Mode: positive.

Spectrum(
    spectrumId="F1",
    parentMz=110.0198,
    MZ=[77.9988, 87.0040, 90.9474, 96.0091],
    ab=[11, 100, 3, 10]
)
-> Likely magnesium adduct ion: MgC2H4N3O+. Estimated probability 0.92. Eluted at 190 s.

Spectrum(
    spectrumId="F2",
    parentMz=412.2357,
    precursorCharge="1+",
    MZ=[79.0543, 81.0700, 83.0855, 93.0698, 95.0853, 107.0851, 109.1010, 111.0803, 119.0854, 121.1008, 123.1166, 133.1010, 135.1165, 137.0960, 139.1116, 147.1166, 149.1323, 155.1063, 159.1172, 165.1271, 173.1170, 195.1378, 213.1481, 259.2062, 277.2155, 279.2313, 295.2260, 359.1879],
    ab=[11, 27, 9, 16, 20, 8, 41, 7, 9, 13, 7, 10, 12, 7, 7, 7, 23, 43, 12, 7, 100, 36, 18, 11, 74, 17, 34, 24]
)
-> Likely formula C18H34O7S ([M+NH4]+, ion C18H38NO7S+). Estimated probability 0.78. Eluted at 193 s.

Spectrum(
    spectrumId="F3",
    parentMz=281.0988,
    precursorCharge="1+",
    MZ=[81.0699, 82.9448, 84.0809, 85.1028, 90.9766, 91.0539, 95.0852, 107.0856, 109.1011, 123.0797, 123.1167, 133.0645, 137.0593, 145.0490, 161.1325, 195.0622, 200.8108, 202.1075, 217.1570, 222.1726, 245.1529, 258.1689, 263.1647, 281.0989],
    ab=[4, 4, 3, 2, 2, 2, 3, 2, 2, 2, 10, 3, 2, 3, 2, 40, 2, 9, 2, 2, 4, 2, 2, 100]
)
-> Likely formula C12H18O6 ([M+Na]+, ion C12H18NaO6+). Estimated probability 0.82. Eluted at 194 s.

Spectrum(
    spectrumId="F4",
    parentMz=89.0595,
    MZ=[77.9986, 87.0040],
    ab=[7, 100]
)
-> Tentative composition C4H9O2+. A better scan would help confirm this. Eluted at 195 s.

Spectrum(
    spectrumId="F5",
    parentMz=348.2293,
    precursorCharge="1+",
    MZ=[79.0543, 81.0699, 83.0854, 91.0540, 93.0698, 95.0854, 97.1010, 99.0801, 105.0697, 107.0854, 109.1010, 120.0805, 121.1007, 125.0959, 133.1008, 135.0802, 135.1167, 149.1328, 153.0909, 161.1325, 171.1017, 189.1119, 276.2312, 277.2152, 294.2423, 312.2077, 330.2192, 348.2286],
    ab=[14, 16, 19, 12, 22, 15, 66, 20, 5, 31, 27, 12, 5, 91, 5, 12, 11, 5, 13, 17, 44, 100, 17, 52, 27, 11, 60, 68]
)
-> Precursor loses H2O to 330.2192, 2 H2O to 312.2077. Fragments with one fitting formula: 171.1017 C9H15O3+, 125.0959 C8H13O+, 97.1010 C7H13+. Candidate ion formulas, none certain: C17H35NO4P+ (91% of fragment height). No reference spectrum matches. Eluted at 197 s.

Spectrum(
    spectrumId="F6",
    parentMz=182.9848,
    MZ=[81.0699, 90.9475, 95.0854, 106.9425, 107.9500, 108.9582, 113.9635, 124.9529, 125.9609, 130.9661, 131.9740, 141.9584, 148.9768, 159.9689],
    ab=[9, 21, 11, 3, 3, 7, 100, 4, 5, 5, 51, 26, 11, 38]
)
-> Reads as inorganic or metal-containing ion. Estimated probability 0.80. Eluted at 201 s.

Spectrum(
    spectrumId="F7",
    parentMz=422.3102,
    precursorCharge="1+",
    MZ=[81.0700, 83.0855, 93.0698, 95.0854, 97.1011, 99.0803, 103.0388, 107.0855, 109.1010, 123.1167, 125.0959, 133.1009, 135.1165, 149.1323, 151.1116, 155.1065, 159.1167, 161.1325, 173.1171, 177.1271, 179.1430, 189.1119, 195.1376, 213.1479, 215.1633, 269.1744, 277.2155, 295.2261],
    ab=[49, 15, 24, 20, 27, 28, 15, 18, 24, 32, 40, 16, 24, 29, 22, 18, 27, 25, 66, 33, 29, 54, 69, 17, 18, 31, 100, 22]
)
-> Likely the lipid MG 18:1;O3 (C21H40O7, [M+NH4]+). Estimated probability 0.83. Eluted at 205 s.

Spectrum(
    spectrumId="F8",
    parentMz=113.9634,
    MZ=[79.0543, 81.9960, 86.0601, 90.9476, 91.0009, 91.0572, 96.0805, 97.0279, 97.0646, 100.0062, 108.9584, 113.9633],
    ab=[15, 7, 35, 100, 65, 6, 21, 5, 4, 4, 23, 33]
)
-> No formula scored well. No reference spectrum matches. Eluted at 206 s.

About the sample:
Sample origin: Homo sapiens
MS platform: Q Exactive
Preparation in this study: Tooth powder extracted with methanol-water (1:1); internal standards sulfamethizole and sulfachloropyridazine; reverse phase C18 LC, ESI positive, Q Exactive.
Extract: methanol-water (1:1)
Material: tooth powder
Method: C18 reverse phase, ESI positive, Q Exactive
Clinical group: no disease reported
Dataset: phase2 1000 teeth
Tags: Teeth, Stains
